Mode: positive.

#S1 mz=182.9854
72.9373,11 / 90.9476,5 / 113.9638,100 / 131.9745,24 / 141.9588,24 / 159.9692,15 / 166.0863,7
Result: Likely inorganic or metal-containing ion. Confidence 0.80. RT 1.9 min.

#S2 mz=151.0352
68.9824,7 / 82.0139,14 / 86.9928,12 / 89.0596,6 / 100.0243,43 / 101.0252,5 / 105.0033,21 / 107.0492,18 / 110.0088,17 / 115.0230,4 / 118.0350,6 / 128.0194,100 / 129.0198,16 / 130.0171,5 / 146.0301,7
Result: Probably not a sample metabolite as such: magnesium adduct ion, MgC5H7N2O2+. Confidence 0.79. RT 1.9 min.

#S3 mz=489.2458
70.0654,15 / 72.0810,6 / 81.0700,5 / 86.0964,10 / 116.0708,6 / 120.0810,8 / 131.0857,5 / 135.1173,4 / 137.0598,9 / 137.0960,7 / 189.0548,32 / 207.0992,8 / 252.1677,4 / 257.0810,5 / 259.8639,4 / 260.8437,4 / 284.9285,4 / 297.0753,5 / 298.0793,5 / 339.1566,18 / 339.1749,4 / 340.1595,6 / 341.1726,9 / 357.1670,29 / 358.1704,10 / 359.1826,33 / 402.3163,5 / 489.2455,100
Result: Small ions: 137.0960 C9H13O+, 137.0598 C8H9O2+, 135.1173 C10H15+, 131.0857 C10H11+, 120.0810 C8H10N+, 116.0708 C5H10NO2+, 86.0964 C5H12N+, 81.0700 C6H9+, 72.0810 C4H10N+, 70.0654 C4H8N+. Often a marker: 120.0810 (phenylalanine immonium), 86.0964 (leucine or isoleucine immonium), 70.0654 (proline immonium); isomers are possible. RT 3.0 min.

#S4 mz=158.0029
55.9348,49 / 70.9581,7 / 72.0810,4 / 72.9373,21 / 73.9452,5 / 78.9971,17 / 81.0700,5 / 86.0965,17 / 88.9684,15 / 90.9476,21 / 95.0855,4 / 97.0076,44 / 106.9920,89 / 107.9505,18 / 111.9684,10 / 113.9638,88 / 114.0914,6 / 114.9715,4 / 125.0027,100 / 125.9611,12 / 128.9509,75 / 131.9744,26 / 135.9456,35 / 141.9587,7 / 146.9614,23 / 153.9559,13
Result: Probably not a sample metabolite as such: iron adduct ion, FeC5H10O2+. This scan alone may not settle the call. Confidence 0.95. RT 2.0 min.

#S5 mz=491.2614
70.0653,9 / 72.0810,7 / 86.0964,6 / 116.0706,5 / 137.0602,5 C8H9O2+ / 155.0674,5 C6H12NaO3+ / 189.0548,9 C11H9O3+ / 341.1721,21 C19H26NaO4+ / 359.1825,97 C19H28NaO5+ / 360.1861,24 / 491.2609,100 C25H40NaO8+ (precursor)
Result: Tentative composition C25H40NaO8+. Confidence 0.53. RT 3.0 min.

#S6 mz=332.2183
72.0810,13 C4H10N+ / 74.0602,9 C3H8NO+ / 86.0964,16 C5H12N+ / 101.0710,18 C4H9N2O+ / 128.1072,7 C7H14NO+ / 129.1023,6 C6H13N2O+ / 173.1285,100 C8H17N2O2+ / 174.1319,9 / 187.1443,30 C9H19N2O2+ / 188.1480,4 / 201.1236,30 C9H17N2O3+ / 215.1385,8 C10H19N2O3+
Result: C15H30N3O5+; most likely C15H29N3O5 as [M+H]+. No structure assigned. Confidence 0.97. RT 2.1 min.
Chance of each structure for C15H29N3O5 [M+H]+: Thr-Val-Leu, CC(C)CC(NC(=O)C(NC(=O)C(N)C(C)O)C(C)C)C(=O)O, p=0.20; Thr-Val-Ile, CCC(C)C(NC(=O)C(NC(=O)C(N)C(C)O)C(C)C)C(=O)O, p=0.14; none of these, p=0.66

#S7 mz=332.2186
70.0654,48 C4H8N+ / 72.0810,100 C4H10N+ / 74.0602,42 C3H8NO+ / 75.0556,17 C2H7N2O+ / 84.0444,12 C4H6NO+ / 86.0964,72 C5H12N+ / 116.0706,7 C5H10NO2+ / 118.0863,8 C5H12NO2+ / 120.0810,14 C8H10N+ / 123.0444,7 C7H7O2+ / 128.1071,48 C7H14NO+ / 132.1021,27 C6H14NO2+ / 138.0916,10 C8H12NO+ / 141.1022,20 C7H13N2O+ / 142.1229,14 C8H16NO+ / 155.1178,9 C8H15N2O+ / 173.1286,71 C8H17N2O2+ / 174.1320,9 / 183.1130,9 C9H15N2O2+ / 187.1444,35 C9H19N2O2+ / 201.1236,66 C9H17N2O3+ / 215.1389,24 C10H19N2O3+ / 219.1339,14 C9H19N2O4+ / 231.1127,13 / 233.1493,44 C10H21N2O4+ (C5H9NO lost) / 234.1530,7 / 259.1081,7 / 263.1392,18
Result: C15H30N3O5+; most likely C15H29N3O5 as [M+H]+. No structure assigned. Confidence 0.97. RT 2.3 min.
Chance of each structure for C15H29N3O5 [M+H]+: Leu-Thr-Val, CC(C)CC(N)C(=O)NC(C(=O)NC(C(=O)O)C(C)C)C(C)O, p=0.07; Val-Thr-Leu, CC(C)CC(NC(=O)C(NC(=O)C(N)C(C)C)C(C)O)C(=O)O, p=0.07; none of these, p=0.86

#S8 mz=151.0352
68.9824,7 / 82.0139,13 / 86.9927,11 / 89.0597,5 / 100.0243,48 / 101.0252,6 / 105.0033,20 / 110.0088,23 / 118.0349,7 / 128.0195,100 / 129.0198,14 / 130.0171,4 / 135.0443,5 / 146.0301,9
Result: Probably not a sample metabolite as such: magnesium adduct ion, MgC5H7N2O2+. Confidence 0.79. RT 2.1 min.

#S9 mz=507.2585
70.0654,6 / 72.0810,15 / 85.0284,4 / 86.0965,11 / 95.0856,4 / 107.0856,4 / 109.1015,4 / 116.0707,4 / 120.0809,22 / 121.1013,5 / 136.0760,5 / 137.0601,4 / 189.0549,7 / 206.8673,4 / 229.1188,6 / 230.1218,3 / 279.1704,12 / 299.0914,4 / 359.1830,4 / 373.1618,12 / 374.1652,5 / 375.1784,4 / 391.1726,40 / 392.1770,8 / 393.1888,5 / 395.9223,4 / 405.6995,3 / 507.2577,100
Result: Small ions: 137.0601 C8H9O2+, 136.0760 C8H10NO+, 121.1013 C9H13+, 120.0809 C8H10N+, 116.0707 C5H10NO2+, 109.1015 C8H13+, 107.0856 C8H11+, 95.0856 C7H11+, 86.0965 C5H12N+, 85.0284 C4H5O2+, 72.0810 C4H10N+, 70.0654 C4H8N+. Often a marker: 120.0809 (phenylalanine immonium), 86.0965 (leucine or isoleucine immonium), 70.0654 (proline immonium); isomers are possible. RT 3.0 min.

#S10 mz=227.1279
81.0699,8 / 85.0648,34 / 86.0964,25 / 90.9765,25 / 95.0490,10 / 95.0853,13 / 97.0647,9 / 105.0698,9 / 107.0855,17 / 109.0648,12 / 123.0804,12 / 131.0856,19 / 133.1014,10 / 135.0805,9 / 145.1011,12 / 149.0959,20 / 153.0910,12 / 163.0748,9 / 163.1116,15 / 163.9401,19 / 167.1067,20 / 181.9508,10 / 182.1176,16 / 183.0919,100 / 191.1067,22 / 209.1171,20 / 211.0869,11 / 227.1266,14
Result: Precursor loses H2O to 209.1171, 2 H2O to 191.1067, C2H4O2 to 167.1067, CH2O2 + H2O to 163.1116. Small ions: 167.1067 C10H15O2+, 163.1116 C11H15O+, 153.0910 C9H13O2+, 149.0959 C10H13O+, 135.0805 C9H11O+, 133.1014 C10H13+, 123.0804 C8H11O+, 109.0648 C7H9O+, 107.0855 C8H11+, 105.0698 C8H9+, 97.0647 C6H9O+, 95.0853 C7H11+, 95.0490 C6H7O+, 86.0964 C5H12N+, 85.0648 C5H9O+, 81.0699 C6H9+. Often a marker: 86.0964 (leucine or isoleucine immonium); isomers are possible. RT 2.3 min.

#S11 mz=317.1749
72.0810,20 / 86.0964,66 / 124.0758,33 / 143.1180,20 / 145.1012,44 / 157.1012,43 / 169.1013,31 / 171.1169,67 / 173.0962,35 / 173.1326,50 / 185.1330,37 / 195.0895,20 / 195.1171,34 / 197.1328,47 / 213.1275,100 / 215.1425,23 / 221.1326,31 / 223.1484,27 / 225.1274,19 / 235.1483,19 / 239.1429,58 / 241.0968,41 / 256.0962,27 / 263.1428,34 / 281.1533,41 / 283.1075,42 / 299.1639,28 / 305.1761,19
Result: Precursor loses 2 H2O to 281.1533, 3 H2O to 263.1428, C5H8O4 to 185.1330, C6H10O4 to 171.1169. Small ions: 173.1326 C13H17+, 171.1169 C13H15+, 169.1013 C13H13+, 157.1012 C12H13+, 145.1012 C11H13+, 143.1180 C7H15N2O+, 124.0758 C7H10NO+, 86.0964 C5H12N+, 72.0810 C4H10N+. Often a marker: 86.0964 (leucine or isoleucine immonium); isomers are possible. RT 2.9 min.

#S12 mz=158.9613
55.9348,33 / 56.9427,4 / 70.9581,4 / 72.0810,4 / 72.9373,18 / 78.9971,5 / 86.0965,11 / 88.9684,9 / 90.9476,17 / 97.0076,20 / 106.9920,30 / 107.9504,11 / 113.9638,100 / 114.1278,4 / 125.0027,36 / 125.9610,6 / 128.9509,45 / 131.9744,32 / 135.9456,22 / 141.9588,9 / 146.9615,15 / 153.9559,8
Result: Likely inorganic or metal-containing ion. Confidence 0.80. RT 2.1 min.

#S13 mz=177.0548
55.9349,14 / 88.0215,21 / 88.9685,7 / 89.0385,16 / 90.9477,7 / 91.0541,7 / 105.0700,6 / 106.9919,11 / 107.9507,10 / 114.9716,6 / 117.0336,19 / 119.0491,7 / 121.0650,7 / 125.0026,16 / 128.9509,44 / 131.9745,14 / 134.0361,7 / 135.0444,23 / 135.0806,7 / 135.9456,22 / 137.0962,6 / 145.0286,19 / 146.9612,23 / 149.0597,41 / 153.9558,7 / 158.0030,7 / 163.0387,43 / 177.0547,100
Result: [M+H-H2O]+ of C10H10O4; best candidate, uncertain: IsoFerulic acid, COc1ccc(C=CC(=O)O)cc1O. RT 2.4 min.

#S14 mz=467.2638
71.0858,24 C5H11+ / 143.0856,27 C11H11+ / 145.1012,21 C11H13+ / 156.0767,21 / 157.1010,31 C12H13+ / 169.1011,51 C13H13+ / 171.0803,46 C12H11O+ / 171.1169,23 C13H15+ / 173.0962,39 C12H13O+ / 185.0963,100 C13H13O+ / 187.1119,38 C13H15O+ / 195.1173,29 C15H15+ / 197.0963,22 C14H13O+ / 197.1330,37 C15H17+ / 199.1122,18 C14H15O+ / 211.1118,70 C15H15O+ / 215.1430,31 C15H19O+ / 221.1325,19 C17H17+ / 237.1273,51 C17H17O+ / 239.1436,25 C17H19O+ / 251.1420,21 / 255.1377,50 C17H19O2+ / 269.1535,35 / 279.1378,38 / 281.1531,22 / 297.1484,51 / 299.1641,20 / 315.1590,32
Result: Tentative composition C25H39O8+. Confidence 0.85. RT 3.0 min.
Chance of each structure for C25H38O8 [M+H]+: COCC(C)(COC)C(=O)OC1CC(O)C=C2C=CC(C)C(CCC3CC(O)CC(=O)O3)C21, p=0.21; COC(=O)C(C)(C)C(=O)OC1CC(C)C=C2C=CC(C)C(CCC(O)CC(O)CC(=O)O)C21, p=0.04; CCC(C)(C)C(=O)OC1CC(C(=O)O)C=C2C=CC(C)C(CCC(O)CC(O)CC(=O)O)C21, p=0.03; none of these, p=0.72

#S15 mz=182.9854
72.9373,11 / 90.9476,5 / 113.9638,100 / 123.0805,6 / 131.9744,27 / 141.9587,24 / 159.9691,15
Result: Likely inorganic or metal-containing ion. Confidence 0.80. RT 2.1 min.

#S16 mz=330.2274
70.0653,15 C4H8N+ / 72.0810,96 C4H10N+ / 81.0699,9 C6H9+ / 84.0808,7 C5H10N+ / 85.0284,4 C4H5O2+ / 86.0964,50 C5H12N+ / 90.0913,14 C4H12NO+ / 120.0809,5 C8H10N+ / 123.1169,34 C9H15+ / 130.1228,100 C7H16NO+ / 131.1262,7 / 136.0759,53 C8H10NO+ / 137.0792,15 / 151.0755,4 C9H11O2+ / 156.1380,4 C9H18NO+ / 157.0970,7 / 171.1492,36 / 185.1650,42 / 199.1444,15 / 213.1599,18 / 230.1384,15 C11H20NO4+ / 231.1701,7 / 243.1702,6 / 330.2272,65 C17H32NO5+ (precursor)
Result: C17H32NO5+; most likely C17H31NO5 as [M+H]+. No structure assigned. This scan alone may not settle the call. Confidence 0.92. RT 2.4 min.

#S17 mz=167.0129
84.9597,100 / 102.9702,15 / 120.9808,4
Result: Likely inorganic or metal-containing ion. Confidence 0.80. RT 1.9 min.

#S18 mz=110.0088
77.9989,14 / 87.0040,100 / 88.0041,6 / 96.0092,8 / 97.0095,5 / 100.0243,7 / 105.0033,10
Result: Probably not a sample metabolite as such: magnesium adduct ion, MgC3H4NO2+. Confidence 0.94. RT 1.9 min.

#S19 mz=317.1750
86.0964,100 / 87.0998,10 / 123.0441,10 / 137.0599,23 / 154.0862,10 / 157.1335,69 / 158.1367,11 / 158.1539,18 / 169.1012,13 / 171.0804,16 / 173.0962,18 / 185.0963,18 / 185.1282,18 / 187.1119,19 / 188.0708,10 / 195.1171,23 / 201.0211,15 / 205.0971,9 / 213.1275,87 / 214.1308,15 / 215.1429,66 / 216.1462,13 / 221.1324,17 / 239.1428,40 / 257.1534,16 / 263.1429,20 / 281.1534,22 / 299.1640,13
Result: Precursor loses H2O to 299.1640, 2 H2O to 281.1534, 3 H2O to 263.1429, C2H4O2 to 257.1534. Small ions: 169.1012 C13H13+, 158.1539 C9H20NO+, 157.1335 C8H17N2O+, 154.0862 C8H12NO2+, 137.0599 C8H9O2+, 123.0441 C7H7O2+, 86.0964 C5H12N+. Often a marker: 86.0964 (leucine or isoleucine immonium); isomers are possible. RT 2.6 min.

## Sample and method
Organism: Homo sapiens
Acquired on: Q Exactive
Study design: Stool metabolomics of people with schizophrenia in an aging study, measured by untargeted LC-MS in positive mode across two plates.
Material: stool
Clinical group: schizophrenia
Method: positive mode, Q Exactive
Project: Schizophrenia and aging study
